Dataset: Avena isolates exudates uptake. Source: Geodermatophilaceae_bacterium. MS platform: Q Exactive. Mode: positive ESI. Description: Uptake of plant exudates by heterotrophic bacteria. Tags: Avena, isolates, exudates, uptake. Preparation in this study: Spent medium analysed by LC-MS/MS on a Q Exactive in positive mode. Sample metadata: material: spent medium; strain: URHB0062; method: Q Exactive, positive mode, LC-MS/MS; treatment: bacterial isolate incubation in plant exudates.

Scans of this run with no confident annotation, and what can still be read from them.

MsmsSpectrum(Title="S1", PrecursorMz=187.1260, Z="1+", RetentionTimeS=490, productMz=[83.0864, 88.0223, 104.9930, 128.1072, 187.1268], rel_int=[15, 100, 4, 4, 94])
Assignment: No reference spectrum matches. No confident formula. By mass alone: 83.0864 C6H11+.

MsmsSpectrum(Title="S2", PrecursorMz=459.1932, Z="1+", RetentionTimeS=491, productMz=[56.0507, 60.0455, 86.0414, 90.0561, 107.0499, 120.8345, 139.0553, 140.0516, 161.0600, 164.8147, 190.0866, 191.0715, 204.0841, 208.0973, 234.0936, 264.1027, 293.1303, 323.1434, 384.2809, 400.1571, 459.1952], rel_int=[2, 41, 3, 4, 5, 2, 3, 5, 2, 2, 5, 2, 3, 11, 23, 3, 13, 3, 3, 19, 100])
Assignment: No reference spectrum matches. No confident formula. By mass alone: 139.0553 C11H7+, 107.0499 C7H7O+.

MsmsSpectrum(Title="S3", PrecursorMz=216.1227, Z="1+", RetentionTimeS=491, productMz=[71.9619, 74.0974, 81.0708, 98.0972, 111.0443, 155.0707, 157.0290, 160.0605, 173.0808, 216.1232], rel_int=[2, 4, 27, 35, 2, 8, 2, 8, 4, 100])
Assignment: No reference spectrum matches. No confident formula. By mass alone: 155.0707 C8H11O3+, 111.0443 C6H7O2+, 98.0972 C6H12N+, 81.0708 C6H9+, 74.0974 C4H12N+.

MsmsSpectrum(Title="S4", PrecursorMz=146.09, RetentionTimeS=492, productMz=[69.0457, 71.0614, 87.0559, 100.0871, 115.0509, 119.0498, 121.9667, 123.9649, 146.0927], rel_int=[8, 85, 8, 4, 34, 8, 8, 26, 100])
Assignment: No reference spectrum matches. No confident formula. By mass alone: 71.0614 C3H7N2+.

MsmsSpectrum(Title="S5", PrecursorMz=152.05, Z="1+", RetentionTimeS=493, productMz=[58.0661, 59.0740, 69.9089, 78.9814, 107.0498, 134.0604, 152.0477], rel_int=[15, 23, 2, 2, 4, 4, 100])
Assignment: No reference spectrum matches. No confident formula. By mass alone: 58.0661 C3H8N+.

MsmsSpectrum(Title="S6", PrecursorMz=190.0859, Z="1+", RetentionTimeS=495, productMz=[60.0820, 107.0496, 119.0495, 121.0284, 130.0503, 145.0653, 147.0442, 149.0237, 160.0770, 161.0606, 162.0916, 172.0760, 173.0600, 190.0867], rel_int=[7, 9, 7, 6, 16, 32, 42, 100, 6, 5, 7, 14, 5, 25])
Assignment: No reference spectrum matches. No confident formula. By mass alone: 107.0496 C7H7O+.

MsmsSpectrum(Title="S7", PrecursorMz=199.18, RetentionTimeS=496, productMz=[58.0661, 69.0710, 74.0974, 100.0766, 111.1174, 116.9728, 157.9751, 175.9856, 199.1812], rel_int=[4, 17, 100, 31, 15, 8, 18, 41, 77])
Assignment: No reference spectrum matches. No confident formula. By mass alone: 111.1174 C8H15+, 100.0766 C5H10NO+, 74.0974 C4H12N+.

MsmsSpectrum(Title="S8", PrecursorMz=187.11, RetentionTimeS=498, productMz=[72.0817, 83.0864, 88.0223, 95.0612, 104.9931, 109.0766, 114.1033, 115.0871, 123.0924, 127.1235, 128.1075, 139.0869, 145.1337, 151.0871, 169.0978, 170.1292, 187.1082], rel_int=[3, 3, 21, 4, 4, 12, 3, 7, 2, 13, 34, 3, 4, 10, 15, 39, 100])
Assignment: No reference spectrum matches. No confident formula. By mass alone: 169.0978 C8H13N2O2+, 128.1075 C7H14NO+, 127.1235 C7H15N2+, 123.0924 C7H11N2+, 115.0871 C5H11N2O+, 109.0766 C6H9N2+, 95.0612 C5H7N2+, 83.0864 C6H11+, 72.0817 C4H10N+.
